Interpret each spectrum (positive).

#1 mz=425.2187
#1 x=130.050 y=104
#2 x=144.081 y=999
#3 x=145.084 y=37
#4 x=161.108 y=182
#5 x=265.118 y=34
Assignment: Ranked ion formulas (unconfirmed): C23H29N4O4+ 0.63. The first would be C23H28N4O4 as [M+H]+. Under C23H29N4O4+: main product ions: 161.108 C10H13N2+, 144.081 C10H10N+, 130.050 C5H8NO3+. Retention 1.7 min.

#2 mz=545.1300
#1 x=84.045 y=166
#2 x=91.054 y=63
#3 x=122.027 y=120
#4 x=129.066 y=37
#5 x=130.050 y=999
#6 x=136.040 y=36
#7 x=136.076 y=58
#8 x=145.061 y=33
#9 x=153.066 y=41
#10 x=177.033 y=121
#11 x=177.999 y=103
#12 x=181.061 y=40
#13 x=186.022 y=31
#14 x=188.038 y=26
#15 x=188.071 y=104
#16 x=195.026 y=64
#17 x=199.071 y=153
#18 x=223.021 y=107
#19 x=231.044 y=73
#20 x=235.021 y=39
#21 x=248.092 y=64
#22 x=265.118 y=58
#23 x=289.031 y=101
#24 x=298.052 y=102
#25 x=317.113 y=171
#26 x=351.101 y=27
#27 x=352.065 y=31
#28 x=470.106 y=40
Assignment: Fragments with one fitting formula: 136.076 C8H10NO+, 130.050 C5H8NO3+, 91.054 C7H7+, 84.045 C4H6NO+. Possible markers: 84.045 (glutamate or glutamine fragment). Retention 1.7 min.

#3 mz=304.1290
#1 x=83.061 y=32
#2 x=84.045 y=54 C4H6NO+
#3 x=85.029 y=53 C4H5O2+
#4 x=101.071 y=30
#5 x=129.066 y=131 C5H9N2O2+
#6 x=130.051 y=184 C5H8NO3+ (*C(CCC(N)=O)C(=O)O)
#7 x=130.065 y=999 C9H8N+ indolylmethyl (quinolinium)
#8 x=131.069 y=30
#9 x=147.077 y=178 C5H11N2O3+ (*NC(CCC(N)=O)C(=O)O)
#10 x=158.060 y=124 C10H8NO+ (*C(=O)Cc1c[nH]c2ccccc12)
#11 x=172.043 y=37
#12 x=175.087 y=62 C10H11N2O+ (*NC(=O)Cc1c[nH]c2ccccc12)
#13 x=213.102 y=24
#14 x=241.097 y=42 C14H13N2O2+ loss of CH5NO2
Assignment: [M+H]+ of C15H17N3O4, probably indol-3-ylacetylglutamine, NC(=O)CCC(NC(=O)Cc1c[nH]c2ccccc12)C(=O)O. Class: Carboxylic acids and derivatives. (p = 0.72). Retention 1.9 min.
Possible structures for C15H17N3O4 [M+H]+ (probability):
- 72% indol-3-ylacetylglutamine, NC(=O)CCC(NC(=O)Cc1c[nH]c2ccccc12)C(=O)O
- 28% other

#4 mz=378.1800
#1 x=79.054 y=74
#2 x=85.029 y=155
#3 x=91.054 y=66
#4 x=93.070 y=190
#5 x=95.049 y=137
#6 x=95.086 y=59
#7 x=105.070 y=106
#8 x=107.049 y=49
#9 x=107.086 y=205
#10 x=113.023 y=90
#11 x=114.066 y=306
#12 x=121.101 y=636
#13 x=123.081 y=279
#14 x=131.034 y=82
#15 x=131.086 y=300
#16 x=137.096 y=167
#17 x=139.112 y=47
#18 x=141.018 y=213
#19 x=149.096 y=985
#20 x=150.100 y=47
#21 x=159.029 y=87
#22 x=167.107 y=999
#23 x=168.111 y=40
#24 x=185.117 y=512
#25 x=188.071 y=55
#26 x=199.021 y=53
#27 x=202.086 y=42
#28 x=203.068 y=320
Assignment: Fragments with one fitting formula: 149.096 C10H13O+, 137.096 C9H13O+, 131.086 C10H11+, 123.081 C8H11O+, 121.101 C9H13+, 114.066 C4H8N3O+, 113.023 C5H5O3+, 107.086 C8H11+, 105.070 C8H9+, 95.086 C7H11+, 95.049 C6H7O+, 93.070 C7H9+, 91.054 C7H7+, 85.029 C4H5O2+, 79.054 C6H7+. Retention 1.8 min.

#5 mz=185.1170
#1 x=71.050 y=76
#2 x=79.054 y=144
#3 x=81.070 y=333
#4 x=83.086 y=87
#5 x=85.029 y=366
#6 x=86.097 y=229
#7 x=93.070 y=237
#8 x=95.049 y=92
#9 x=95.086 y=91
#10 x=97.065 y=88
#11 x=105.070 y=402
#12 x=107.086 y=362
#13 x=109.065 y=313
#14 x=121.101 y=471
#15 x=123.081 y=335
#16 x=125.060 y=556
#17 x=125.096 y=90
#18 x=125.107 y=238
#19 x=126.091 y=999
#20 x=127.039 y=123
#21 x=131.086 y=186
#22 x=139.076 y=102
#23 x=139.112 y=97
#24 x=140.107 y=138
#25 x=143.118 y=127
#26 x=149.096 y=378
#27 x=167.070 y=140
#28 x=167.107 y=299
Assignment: Precursor loses H2O to 167.107, 2 H2O to 149.096, 3 H2O to 131.086, CH2O2 + H2O to 121.101. Fragments with one fitting formula: 143.118 C7H15N2O+, 139.112 C9H15O+, 127.039 C6H7O3+, 126.091 C7H12NO+, 125.107 C7H13N2+, 125.096 C8H13O+, 125.060 C7H9O2+, 123.081 C8H11O+, 121.101 C9H13+, 109.065 C7H9O+, 107.086 C8H11+, 97.065 C6H9O+, 95.086 C7H11+, 95.049 C6H7O+, 93.070 C7H9+, 85.029 C4H5O2+, 83.086 C6H11+, 81.070 C6H9+, 79.054 C6H7+, 71.050 C4H7O+. Retention 1.8 min.

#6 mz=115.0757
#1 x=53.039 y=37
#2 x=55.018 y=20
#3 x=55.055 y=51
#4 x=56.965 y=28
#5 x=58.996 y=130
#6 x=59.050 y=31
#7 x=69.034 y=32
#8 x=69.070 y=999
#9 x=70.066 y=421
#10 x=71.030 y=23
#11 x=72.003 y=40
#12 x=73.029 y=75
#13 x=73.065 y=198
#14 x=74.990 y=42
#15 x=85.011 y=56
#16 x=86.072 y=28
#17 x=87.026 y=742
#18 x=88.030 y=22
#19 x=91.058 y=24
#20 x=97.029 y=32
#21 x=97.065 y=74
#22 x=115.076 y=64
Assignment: Precursor loses C2H2O to 73.065, CH2O2 to 69.070. Fragments with one fitting formula: 97.065 C6H9O+, 73.065 C4H9O+, 73.029 C3H5O2+, 70.066 C4H8N+, 69.070 C5H9+, 55.055 C4H7+. Possible markers: 70.066 (proline immonium). Retention 1.9 min.

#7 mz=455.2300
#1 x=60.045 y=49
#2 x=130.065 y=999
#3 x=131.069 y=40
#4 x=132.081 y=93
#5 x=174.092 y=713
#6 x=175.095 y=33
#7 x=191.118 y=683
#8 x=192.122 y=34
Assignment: Fragments with one fitting formula: 132.081 C9H10N+, 130.065 C9H8N+. Possible markers: 130.065 (indole methylene). Ranked ion formulas (unconfirmed): C24H31N4O5+ 0.21. Retention 1.7 min.

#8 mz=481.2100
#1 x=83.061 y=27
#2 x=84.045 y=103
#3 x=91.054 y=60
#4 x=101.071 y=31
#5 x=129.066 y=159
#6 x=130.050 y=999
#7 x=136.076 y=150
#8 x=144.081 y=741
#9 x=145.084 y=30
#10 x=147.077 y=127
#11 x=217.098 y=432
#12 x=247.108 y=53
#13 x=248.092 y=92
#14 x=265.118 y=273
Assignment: Fragments with one fitting formula: 147.077 C5H11N2O3+, 144.081 C10H10N+, 136.076 C8H10NO+, 130.050 C5H8NO3+, 129.066 C5H9N2O2+, 91.054 C7H7+, 84.045 C4H6NO+. Possible markers: 136.076 (tyrosine immonium). Retention 1.8 min.

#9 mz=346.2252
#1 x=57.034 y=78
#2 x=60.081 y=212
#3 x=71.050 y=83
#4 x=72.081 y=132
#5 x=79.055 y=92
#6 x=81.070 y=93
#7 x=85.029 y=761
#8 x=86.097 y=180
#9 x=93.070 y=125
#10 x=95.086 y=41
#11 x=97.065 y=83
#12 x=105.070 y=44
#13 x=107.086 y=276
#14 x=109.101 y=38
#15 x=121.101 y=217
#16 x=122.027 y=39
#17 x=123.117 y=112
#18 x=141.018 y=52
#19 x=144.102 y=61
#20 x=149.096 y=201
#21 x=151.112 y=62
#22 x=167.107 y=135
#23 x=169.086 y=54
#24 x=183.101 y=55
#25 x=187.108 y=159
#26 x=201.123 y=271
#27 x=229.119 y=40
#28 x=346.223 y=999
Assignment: Fragments with one fitting formula: 151.112 C10H15O+, 144.102 C7H14NO2+, 123.117 C9H15+, 121.101 C9H13+, 109.101 C8H13+, 107.086 C8H11+, 105.070 C8H9+, 97.065 C6H9O+, 95.086 C7H11+, 93.070 C7H9+, 86.097 C5H12N+, 85.029 C4H5O2+, 81.070 C6H9+, 79.055 C6H7+, 72.081 C4H10N+, 71.050 C4H7O+, 60.081 C3H10N+, 57.034 C3H5O+. Possible markers: 86.097 (leucine or isoleucine immonium), 85.029 (the acylcarnitine marker). Retention 1.9 min.

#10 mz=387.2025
#1 x=76.040 y=29
#2 x=81.070 y=57 C6H9+
#3 x=85.029 y=35
#4 x=91.054 y=24
#5 x=93.070 y=32
#6 x=95.086 y=109 C7H11+
#7 x=99.080 y=51 C6H11O+
#8 x=105.070 y=56 C8H9+
#9 x=107.086 y=43 C8H11+
#10 x=109.101 y=22
#11 x=113.096 y=21
#12 x=119.086 y=511 C9H11+
#13 x=123.117 y=31
#14 x=133.101 y=664 C10H13+
#15 x=134.105 y=33
#16 x=135.117 y=150 C10H15+
#17 x=141.018 y=50 C6H5O4+
#18 x=147.117 y=40
#19 x=175.115 y=27
#20 x=175.148 y=999 C13H19+
#21 x=176.152 y=66
#22 x=177.055 y=40 C10H9O3+
#23 x=193.119 y=36
#24 x=193.159 y=125 C13H21O+
#25 x=211.097 y=28
#26 x=211.131 y=29
#27 x=211.145 y=27
#28 x=211.170 y=27
Assignment: C19H31O8+; most likely C19H30O8 as [M+H]+. No structure assigned. (p = 0.83). Retention 1.8 min.

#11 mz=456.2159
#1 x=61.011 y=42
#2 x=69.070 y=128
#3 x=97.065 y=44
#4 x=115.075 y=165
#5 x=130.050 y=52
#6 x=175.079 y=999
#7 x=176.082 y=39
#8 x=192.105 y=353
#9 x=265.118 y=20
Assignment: Ranked ion formulas (unconfirmed): C21H34N3O6S+ 0.59. The first would be C21H33N3O6S as [M+H]+. Under C21H34N3O6S+: main product ions: 192.105 C8H18NO2S+, 175.079 C8H15O2S+, 130.050 C5H8NO3+, 115.075 C6H11O2+, 97.065 C6H9O+, 69.070 C5H9+, 61.011 C2H5S+. Retention 1.9 min.

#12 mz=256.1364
#1 x=69.070 y=34
#2 x=79.055 y=68 C6H7+
#3 x=81.070 y=41 C6H9+
#4 x=91.054 y=79 C7H7+
#5 x=93.070 y=785 C7H9+
#6 x=95.086 y=86 C7H11+
#7 x=98.097 y=231 C6H12N+
#8 x=105.034 y=146 C7H5O+
#9 x=105.070 y=55 C8H9+
#10 x=107.086 y=629 C8H11+
#11 x=109.065 y=41 C7H9O+
#12 x=109.101 y=43 C8H13+
#13 x=116.071 y=72 C5H10NO2+
#14 x=122.027 y=64 C3H8NO2S+
#15 x=125.096 y=45 C8H13O+
#16 x=130.050 y=35
#17 x=133.101 y=59 C10H13+
#18 x=135.117 y=999 C10H15+
#19 x=136.120 y=39
#20 x=137.060 y=37
#21 x=153.127 y=39
#22 x=167.090 y=52
#23 x=177.055 y=35
#24 x=209.096 y=170
#25 x=210.098 y=59
#26 x=238.108 y=105
#27 x=239.111 y=45
#28 x=256.136 y=121 C13H22NO2S+ precursor
Assignment: Best ion formula, uncertain: C13H22NO2S+. (p = 0.78). Retention 1.8 min.

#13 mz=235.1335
#1 x=69.070 y=318 C5H9+
#2 x=71.050 y=371 C4H7O+
#3 x=76.040 y=781
#4 x=81.034 y=324 C5H5O+
#5 x=81.070 y=522 C6H9+
#6 x=91.054 y=889 C7H7+
#7 x=93.070 y=792 C7H9+
#8 x=95.086 y=382 C7H11+
#9 x=105.070 y=388 C8H9+
#10 x=107.086 y=777 C8H11+
#11 x=109.101 y=269 C8H13+
#12 x=119.086 y=248 C9H11+
#13 x=125.023 y=300 C6H5O3+
#14 x=133.101 y=227 C10H13+
#15 x=135.117 y=999 C10H15+
#16 x=153.128 y=966 C10H17O+ loss of C4H2O2
#17 x=157.101 y=243 C12H13+ loss of C2H6O3
#18 x=161.060 y=546 C10H9O2+ loss of C4H10O
#19 x=171.117 y=283 C13H15+ loss of CH2O2 + H2O
#20 x=175.075 y=781 C11H11O2+ loss of C3H8O
#21 x=175.111 y=315 C12H15O+ loss of C2H4O2
#22 x=177.055 y=879 C10H9O3+ loss of C4H10
#23 x=189.127 y=248 C13H17O+ loss of CH2O2
#24 x=190.086 y=298
#25 x=194.081 y=304
#26 x=199.112 y=240 C14H15O+ loss of 2 H2O
#27 x=217.124 y=833
#28 x=218.081 y=418
Assignment: C14H19O3+; most likely C14H18O3 as [M+H]+. No structure assigned. (p = 0.82). Retention 1.8 min.
Possible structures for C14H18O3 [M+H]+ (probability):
- 8% C=C1CCCC2(C)CC3(O)OC(=O)C=C3CC12
- 4% CC(C)=CCCC1=CCC2C(=O)OC(=O)C2C1
- 4% CC1=C(C)C2CCC3=CC(=O)OC3(O)C(C1)C2
- 84% other

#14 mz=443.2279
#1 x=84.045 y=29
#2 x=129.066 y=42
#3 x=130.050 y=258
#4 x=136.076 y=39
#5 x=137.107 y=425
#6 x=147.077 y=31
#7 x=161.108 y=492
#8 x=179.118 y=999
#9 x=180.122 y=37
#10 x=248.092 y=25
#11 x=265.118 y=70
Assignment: Fragments with one fitting formula: 161.108 C10H13N2+, 137.107 C8H13N2+, 130.050 C5H8NO3+. Retention 1.7 min.

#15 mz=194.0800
#1 x=69.070 y=27
#2 x=76.040 y=699 C2H6NO2+
#3 x=91.054 y=999 C7H7+ benzyl/tropylium
#4 x=92.058 y=31
#5 x=119.049 y=44 C8H7O+ (*C(=O)Cc1ccccc1)
#6 x=138.066 y=72
#7 x=148.076 y=24
#8 x=153.055 y=24
#9 x=166.086 y=23
#10 x=177.055 y=29
#11 x=194.081 y=26 C10H12NO3+ precursor
Assignment: [M+H]+ of C10H11NO3, probably Phenylacetylglycine, O=C(O)CNC(=O)Cc1ccccc1. Class: Carboxylic acids and derivatives. (p = 0.90). Retention 1.8 min.
Possible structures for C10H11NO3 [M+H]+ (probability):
- 90% Phenylacetylglycine, O=C(O)CNC(=O)Cc1ccccc1
- 10% other

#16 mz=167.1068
#1 x=57.034 y=63 C3H5O+
#2 x=67.055 y=88 C5H7+
#3 x=79.054 y=343 C6H7+ loss of C4H8O2
#4 x=80.050 y=82
#5 x=81.070 y=135 C6H9+ loss of C4H6O2
#6 x=84.960 y=149
#7 x=91.054 y=82 C7H7+ loss of C3H8O2
#8 x=93.070 y=516 C7H9+ loss of C3H6O2
#9 x=95.086 y=102 C7H11+ loss of C3H4O2
#10 x=96.044 y=284
#11 x=97.065 y=70 C6H9O+ loss of C4H6O
#12 x=105.070 y=171 C8H9+ loss of C2H6O2
#13 x=107.049 y=62 C7H7O+ loss of C3H8O
#14 x=107.086 y=999 C8H11+ loss of C2H4O2
#15 x=109.065 y=262 C7H9O+ loss of C3H6O
#16 x=120.081 y=88
#17 x=121.065 y=129 C8H9O+ loss of C2H6O
#18 x=121.101 y=829 C9H13+ loss of CH2O2
#19 x=122.060 y=73
#20 x=123.081 y=196 C8H11O+ loss of C2H4O
#21 x=125.060 y=119 C7H9O2+ loss of C3H6
#22 x=125.096 y=65 C8H13O+ loss of C2H2O
#23 x=126.055 y=93
#24 x=131.086 y=175 C10H11+ loss of 2 H2O
#25 x=139.087 y=91
#26 x=139.112 y=71 C9H15O+ loss of CO
#27 x=149.096 y=499 C10H13O+ loss of H2O
#28 x=167.107 y=305 C10H15O2+ precursor
Assignment: C10H15O2+; most likely C10H14O2 as [M+H]+. No structure assigned. (p = 0.76). Retention 1.9 min.

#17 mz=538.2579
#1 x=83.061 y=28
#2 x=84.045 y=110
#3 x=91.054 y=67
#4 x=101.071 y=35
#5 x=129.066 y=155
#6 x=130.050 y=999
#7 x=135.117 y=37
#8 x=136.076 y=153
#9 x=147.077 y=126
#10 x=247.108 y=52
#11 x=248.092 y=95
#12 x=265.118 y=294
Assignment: Fragments with one fitting formula: 147.077 C5H11N2O3+, 136.076 C8H10NO+, 130.050 C5H8NO3+, 129.066 C5H9N2O2+, 91.054 C7H7+, 84.045 C4H6NO+. Possible markers: 136.076 (tyrosine immonium). Ranked ion formulas (unconfirmed): C26H40N3O7S+ 0.32. Retention 1.8 min.

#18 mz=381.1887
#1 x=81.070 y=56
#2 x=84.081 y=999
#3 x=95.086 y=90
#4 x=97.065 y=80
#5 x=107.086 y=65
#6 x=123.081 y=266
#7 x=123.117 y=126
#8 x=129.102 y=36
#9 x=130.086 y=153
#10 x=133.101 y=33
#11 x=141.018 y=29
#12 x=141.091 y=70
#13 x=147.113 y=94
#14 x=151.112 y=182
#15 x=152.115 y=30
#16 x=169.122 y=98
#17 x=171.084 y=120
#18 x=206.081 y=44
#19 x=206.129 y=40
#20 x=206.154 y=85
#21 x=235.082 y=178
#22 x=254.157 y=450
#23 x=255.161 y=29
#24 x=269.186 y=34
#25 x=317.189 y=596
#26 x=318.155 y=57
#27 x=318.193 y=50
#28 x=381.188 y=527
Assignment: Fragments with one fitting formula: 151.112 C10H15O+, 147.113 C6H15N2O2+, 141.091 C8H13O2+, 130.086 C6H12NO2+, 123.117 C9H15+, 123.081 C8H11O+, 107.086 C8H11+, 97.065 C6H9O+, 95.086 C7H11+, 84.081 C5H10N+, 81.070 C6H9+. Possible markers: 84.081 (lysine or pipecolate immonium). Ranked ion formulas (unconfirmed): C16H33N2O4S2+ 0.17. Retention 1.8 min.

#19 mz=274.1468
#1 x=69.070 y=30
#2 x=70.065 y=23
#3 x=79.055 y=21
#4 x=93.070 y=312 C7H9+
#5 x=95.086 y=120 C7H11+
#6 x=97.065 y=45 C6H9O+
#7 x=104.053 y=23
#8 x=107.086 y=292 C8H11+
#9 x=109.101 y=67 C8H13+
#10 x=116.071 y=105 C5H10NO2+
#11 x=122.027 y=71 C3H8NO2S+
#12 x=135.117 y=999 C10H15+
#13 x=136.120 y=45
#14 x=153.128 y=157 C10H17O+
Assignment: C13H24NO3S+; most likely C13H23NO3S as [M+H]+. No structure assigned. (p = 0.79). Retention 1.8 min.
Possible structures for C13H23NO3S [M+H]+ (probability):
- 6% CC1(O)CC2C(CC1SCC(N)C(=O)O)C2(C)C
- 5% CC1CCC(C(C)(C)SCC(N)C(=O)O)C(=O)C1
- 89% other

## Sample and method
Source: Homo sapiens
Acquired on: Q Exactive
Sample metadata: method: C18 positive ESI, Q Exactive; extract: methanol; material: urine; clinical group: healthy
Dataset: Amerindians UrbanizationGradient
